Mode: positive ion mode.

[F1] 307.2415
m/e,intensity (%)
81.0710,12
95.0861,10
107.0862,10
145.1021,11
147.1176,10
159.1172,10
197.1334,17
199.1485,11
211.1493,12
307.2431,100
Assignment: Best ion formula, uncertain: C23H31+. Another ion of the same compound would help confirm this. Elutes at 4.8 min.
Assigned peaks: 307.2431 precursor | 211.1493 C16H19+ (loss of C7H12) | 199.1485 C15H19+ (loss of C8H12) | 197.1334 C15H17+ (loss of C8H14) | 159.1172 C12H15+ (loss of C11H16) | 147.1176 C11H15+ (loss of C12H16) | 145.1021 C11H13+ (loss of C12H18) | 107.0862 C8H11+ | 95.0861 C7H11+ | 81.0710 C6H9+

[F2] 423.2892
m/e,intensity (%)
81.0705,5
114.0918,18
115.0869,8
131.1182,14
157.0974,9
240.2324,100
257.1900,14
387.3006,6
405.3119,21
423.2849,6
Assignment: Ion C20H43N2O5S+, likely [M+H]+ of C20H42N2O5S; structure open. Elutes at 4.2 min.
Assigned peaks: 423.2849 precursor | 257.1900 C18H25O+ (loss of C2H18N2O4S) | 240.2324 C15H30NO+ (loss of C5H13NO4S) | 157.0974 C7H13N2O2+ | 131.1182 C6H15N2O+ | 115.0869 C5H11N2O+ | 114.0918 C6H12NO+ | 81.0705 C6H9+
Chance of each structure for C20H42N2O5S [M+H]+: CCCCCCCCCCCC(=O)NCCC[N+](C)(C)CC(O)CS(=O)(=O)[O-], p=35% | something else, p=65%

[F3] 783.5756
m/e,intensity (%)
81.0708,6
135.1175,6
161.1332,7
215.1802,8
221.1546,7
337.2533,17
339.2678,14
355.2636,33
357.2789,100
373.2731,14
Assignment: Best ion formula, uncertain: C48H79O8+. Elutes at 4.9 min.
Assigned peaks: 357.2789 C24H37O2+ | 355.2636 C24H35O2+ | 339.2678 C24H35O+ | 337.2533 C24H33O+ | 221.1546 C14H21O2+ | 215.1802 C16H23+ | 161.1332 C12H17+ | 135.1175 C10H15+ | 81.0708 C6H9+
Chance of each structure for C48H78O8 [M+H]+: CC(CCC(=O)O)C1CCC2C3C(O)CC4CC(OC(=O)CCC(C)C5CCC6C7C(O)CC8CC(O)CCC8(C)C7CC(O)C56C)CCC4(C)C3CCC12C, p=8% | CC(CCC(=O)OC1CCC2(C)C(C1)CC(O)C1C2CC(O)C2(C)C(C(C)CCC(=O)O)CCC12)C1CCC2C3CCC4CC(O)CCC4(C)C3CC(O)C12C, p=3% | something else, p=89%

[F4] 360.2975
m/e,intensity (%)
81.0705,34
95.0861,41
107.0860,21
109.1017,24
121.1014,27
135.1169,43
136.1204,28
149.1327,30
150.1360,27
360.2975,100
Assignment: Tentatively Lithocholic acid, CC(CCC(=O)O)C1CCC2C3CCC4CC(O)CCC4(C)C3CCC12C or a related isomer (C24H40O3, [M+H-H2O]+). The selected precursor is its M+1 isotope peak. Elutes at 5.8 min.

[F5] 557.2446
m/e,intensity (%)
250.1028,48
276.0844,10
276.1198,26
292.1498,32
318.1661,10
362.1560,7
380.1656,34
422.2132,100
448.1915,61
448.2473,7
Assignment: Ion C33H34FN2O5+, likely [M+H]+ of C33H33FN2O5; structure open. Elutes at 4.4 min.
Assigned peaks: 318.1661 C22H21FN+ | 292.1498 C20H19FN+ | 276.1198 C19H15FN+ | 250.1028 C17H13FN+
Chance of each structure for C33H33FN2O5 [M+H]+: O-Hydroxyatorvastatin lactone, CC(C)c1c(C(=O)Nc2ccccc2O)c(-c2ccccc2)c(-c2ccc(F)cc2)n1CCC1CC(O)CC(=O)O1, p=14% | P-Hydroxyatorvastatin lactone, CC(C)c1c(C(=O)Nc2ccc(O)cc2)c(-c2ccccc2)c(-c2ccc(F)cc2)n1CCC1CC(O)CC(=O)O1, p=13% | CC(C)c1c(C(=O)Nc2ccc(O)cc2)c(-c2ccccc2)c(-c2ccc(F)cc2)n1CCC(O)CC=CC(=O)O (in silico), p=6% | something else, p=67%

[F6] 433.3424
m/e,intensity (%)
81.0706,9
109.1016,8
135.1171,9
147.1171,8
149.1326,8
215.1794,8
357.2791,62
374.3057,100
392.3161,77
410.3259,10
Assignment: Best ion formula, uncertain: C26H45N2O3+. Another ion of the same compound would help confirm this. Elutes at 3.9 min.
Assigned peaks: 392.3161 C24H42NO3+ (loss of C2H3N) | 374.3057 C24H40NO2+ (loss of C2H5NO) | 357.2791 C24H37O2+ (loss of C2H8N2O) | 215.1794 C16H23+ | 149.1326 C11H17+ | 147.1171 C11H15+ | 135.1171 C10H15+ | 109.1016 C8H13+ | 81.0706 C6H9+

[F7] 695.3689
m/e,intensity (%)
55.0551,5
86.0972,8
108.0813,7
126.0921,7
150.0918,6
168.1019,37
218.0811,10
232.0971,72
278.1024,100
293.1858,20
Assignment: Small ions: 150.0918 C9H12NO+, 126.0921 C7H12NO+, 108.0813 C7H10N+, 86.0972 C5H12N+. Ranked ion formulas (unconfirmed): C42H51N2O7+ (87% of fragment height). Elutes at 4.0 min.

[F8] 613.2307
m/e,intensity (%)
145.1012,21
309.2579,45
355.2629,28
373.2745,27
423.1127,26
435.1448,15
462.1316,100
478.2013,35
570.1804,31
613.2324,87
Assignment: Small ions: 145.1012 C11H13+. Elutes at 4.6 min.

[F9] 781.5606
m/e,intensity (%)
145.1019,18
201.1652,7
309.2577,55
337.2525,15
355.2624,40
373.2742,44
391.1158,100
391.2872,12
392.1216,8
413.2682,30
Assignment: Best ion formula, uncertain: C48H77O8+. Elutes at 4.6 min.
Assigned peaks: 413.2682 C26H37O4+ | 373.2742 C24H37O3+ | 337.2525 C24H33O+ | 309.2577 C23H33+ | 201.1652 C15H21+ | 145.1019 C11H13+

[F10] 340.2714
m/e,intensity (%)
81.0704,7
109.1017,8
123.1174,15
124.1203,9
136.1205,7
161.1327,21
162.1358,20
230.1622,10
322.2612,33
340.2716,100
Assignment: The ion is C24H35O+. The selected precursor is its M+1 isotope peak. Elutes at 5.8 min.

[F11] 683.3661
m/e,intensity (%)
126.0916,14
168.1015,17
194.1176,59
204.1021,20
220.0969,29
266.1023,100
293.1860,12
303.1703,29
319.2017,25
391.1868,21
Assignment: Small ions: 126.0916 C7H12NO+. Elutes at 4.0 min.

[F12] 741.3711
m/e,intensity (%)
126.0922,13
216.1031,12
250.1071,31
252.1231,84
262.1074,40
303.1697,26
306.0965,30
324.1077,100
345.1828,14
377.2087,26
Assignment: Small ions: 126.0922 C7H12NO+. Elutes at 3.6 min.

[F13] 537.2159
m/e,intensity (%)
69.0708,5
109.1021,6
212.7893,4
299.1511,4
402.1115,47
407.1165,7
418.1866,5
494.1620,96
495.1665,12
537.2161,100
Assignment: Ion C31H31FN2NaO4+, likely [M+Na]+ of C31H31FN2O4; structure open. Another ion of the same compound would help confirm this. Elutes at 5.2 min.
Assigned peaks: 537.2161 precursor | 494.1620 C28H24FN2NaO4+• | 407.1165 C24H17FN2NaO2+ (loss of C7H14O2) | 109.1021 C8H13+ | 69.0708 C5H9+

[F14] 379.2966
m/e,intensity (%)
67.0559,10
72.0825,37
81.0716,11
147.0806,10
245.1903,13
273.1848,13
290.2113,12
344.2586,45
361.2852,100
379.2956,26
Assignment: Ion C22H39N2O3+, likely [M+H]+ of C22H38N2O3; structure open. Elutes at 3.9 min.
Assigned peaks: 379.2956 precursor | 361.2852 C22H37N2O2+ (loss of H2O) | 344.2586 C22H34NO2+ (loss of H2O + NH3) | 290.2113 C18H28NO2+ (loss of C4H11NO) | 245.1903 C17H25O+ (loss of C5H14N2O2) | 147.0806 C10H11O+

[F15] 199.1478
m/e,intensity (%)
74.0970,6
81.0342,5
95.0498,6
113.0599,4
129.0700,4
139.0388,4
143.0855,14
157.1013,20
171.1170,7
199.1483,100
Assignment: The ion is C15H19+. This scan alone may not settle the call. Elutes at 4.5 min.
Assigned peaks: 199.1483 precursor | 171.1170 C13H15+ (loss of C2H4) | 157.1013 C12H13+ (loss of C3H6) | 143.0855 C11H11+ (loss of C4H8) | 129.0700 C10H9+ (loss of C5H10)

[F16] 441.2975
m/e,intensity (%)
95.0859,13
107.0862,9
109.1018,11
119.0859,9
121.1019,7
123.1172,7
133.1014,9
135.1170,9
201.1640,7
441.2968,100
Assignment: Ranked ion formulas (unconfirmed): C21H46O7P+ (88% of fragment height); C26H42NaO4+ (88% of fragment height); C23H41N2O6+ (88% of fragment height). The first would be C21H45O7P as [M+H]+. Assuming C21H46O7P+: assigned ions: 201.1640 C15H21+, 135.1170 C10H15+, 133.1014 C10H13+, 123.1172 C9H15+, 121.1019 C9H13+, 119.0859 C9H11+, 109.1018 C8H13+, 107.0862 C8H11+, 95.0859 C7H11+. Elutes at 5.4 min.

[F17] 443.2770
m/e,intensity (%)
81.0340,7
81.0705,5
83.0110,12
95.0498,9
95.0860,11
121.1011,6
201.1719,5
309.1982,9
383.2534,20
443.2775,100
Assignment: Ion C25H40NaO5+, likely [M+Na]+ of C25H40O5; structure open. Elutes at 6.7 min.
Assigned peaks: 443.2775 precursor | 121.1011 C9H13+ | 95.0860 C7H11+ | 95.0498 C6H7O+ | 83.0110 C2H4NaO2+ | 81.0705 C6H9+ | 81.0340 C5H5O+

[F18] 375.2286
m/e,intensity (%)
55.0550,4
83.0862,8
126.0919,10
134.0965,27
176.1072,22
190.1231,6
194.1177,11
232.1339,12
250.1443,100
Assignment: Small ions: 134.0965 C9H12N+, 126.0919 C7H12NO+, 83.0862 C6H11+. Ranked ion formulas (unconfirmed): C21H31N2O4+ (88% of fragment height). Elutes at 3.8 min.

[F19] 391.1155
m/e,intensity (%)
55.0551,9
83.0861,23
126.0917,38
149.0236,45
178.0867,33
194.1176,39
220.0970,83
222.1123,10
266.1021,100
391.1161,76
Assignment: Small ions: 126.0917 C7H12NO+, 83.0861 C6H11+. Elutes at 3.8 min.

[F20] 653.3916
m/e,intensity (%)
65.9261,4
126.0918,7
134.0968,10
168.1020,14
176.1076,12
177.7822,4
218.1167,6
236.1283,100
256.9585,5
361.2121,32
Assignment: Small ions: 134.0968 C9H12N+, 126.0918 C7H12NO+. Elutes at 4.2 min.

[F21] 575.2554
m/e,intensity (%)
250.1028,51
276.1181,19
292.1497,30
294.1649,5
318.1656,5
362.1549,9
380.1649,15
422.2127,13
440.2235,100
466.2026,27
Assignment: [M+H]+ of C33H35FN2O6; probably para-Hydroxyatorvastatin, CC(C)c1c(C(=O)Nc2ccc(O)cc2)c(-c2ccccc2)c(-c2ccc(F)cc2)n1CCC(O)CC(O)CC(=O)O or a near isomer. Elutes at 4.6 min.
Assigned peaks: 380.1649 C26H22NO2+ (loss of C7H14FNO4) | 318.1656 C22H21FN+ | 294.1649 C20H21FN+ | 292.1497 C20H19FN+ | 276.1181 C19H15FN+ | 250.1028 C17H13FN+
Chance of each structure for C33H35FN2O6 [M+H]+: para-Hydroxyatorvastatin, CC(C)c1c(C(=O)Nc2ccc(O)cc2)c(-c2ccccc2)c(-c2ccc(F)cc2)n1CCC(O)CC(O)CC(=O)O, p=22% | ortho-Hydroxyatorvastatin, CC(C)c1c(C(=O)Nc2ccccc2O)c(-c2ccccc2)c(-c2ccc(F)cc2)n1CCC(O)CC(O)CC(=O)O, p=22% | CC(C)c1c(C(=O)Nc2cccc(O)c2)c(-c2ccccc2)c(-c2ccc(F)cc2)n1CCC(O)CC(O)CC(=O)O, p=3% | something else, p=53%

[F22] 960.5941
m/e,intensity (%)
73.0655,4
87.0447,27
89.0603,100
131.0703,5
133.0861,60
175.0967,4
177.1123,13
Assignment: [M+NH4]+ of C42H86O22, probably OCCOCCOCCOCCOCCOCCOCCOCCOCCOCCOCCOCCOCCOCCOCCOCCOCCOCCOCCOCCOCCO. Elutes at 3.2 min.
Assigned peaks: 177.1123 C8H17O4+ (*CCOCCOCCOCCO) | 133.0861 C6H13O3+ (*CCOCCOCCO) | 131.0703 C6H11O3+ | 89.0603 C4H9O2+ (*CCOCCO) | 87.0447 C4H7O2+
Chance of each structure for C42H86O22 [M+NH4]+: OCCOCCOCCOCCOCCOCCOCCOCCOCCOCCOCCOCCOCCOCCOCCOCCOCCOCCOCCOCCOCCO, p=77% | something else, p=23%

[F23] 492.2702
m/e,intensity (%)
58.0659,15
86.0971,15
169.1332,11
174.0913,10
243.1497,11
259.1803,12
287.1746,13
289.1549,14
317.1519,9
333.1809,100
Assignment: Ion C25H38N3O7+, likely [M+H]+ of C25H37N3O7; structure open. Elutes at 4.1 min.
Assigned peaks: 333.1809 C18H25N2O4+ (loss of C7H13NO3) | 289.1549 C16H21N2O3+ | 259.1803 C16H23N2O+ | 243.1497 C15H19N2O+ | 174.0913 C11H12NO+ | 169.1332 C9H17N2O+ | 86.0971 C5H12N+ | 58.0659 C3H8N+

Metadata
Species: Homo sapiens
MS platform: Q Exactive
Clinical group: rheumatoid arthritis
Time: visit T2
Material: feces
Treatment: anti-inflammatory diet
Extract: methanol-water (1:1)
Method: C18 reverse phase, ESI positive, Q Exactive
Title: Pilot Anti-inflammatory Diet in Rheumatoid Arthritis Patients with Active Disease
